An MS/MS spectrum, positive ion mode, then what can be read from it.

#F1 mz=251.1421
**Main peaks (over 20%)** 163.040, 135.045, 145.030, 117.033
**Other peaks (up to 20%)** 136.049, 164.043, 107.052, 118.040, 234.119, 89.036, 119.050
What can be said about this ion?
C13H19N2O3+; most likely C13H18N2O3 as [M+H]+. No structure assigned. Eluted at 32 s.
Structure candidates for C13H18N2O3 [M+H]+, most likely first: 0.36 Caffeoyl putrescin, NCCCCNC(=O)C=Cc1ccc(O)c(O)c1 | 0.64 other
Fragment ions: 163.040: C9H7O3+ (loss of C4H12N2) | 135.045: C8H7O2+ | 117.033: C8H5O+

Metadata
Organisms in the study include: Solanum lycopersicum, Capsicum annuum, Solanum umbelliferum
MS platform: micrOTOF-Q II
Extract: ethyl acetate:methanol:water 2:2:1
Material: leaf
Data set: 3D Nightshades MTQ
Keywords: Plant, Metabolomics, Untargeted Metabolomics, GNPS, Nightshade
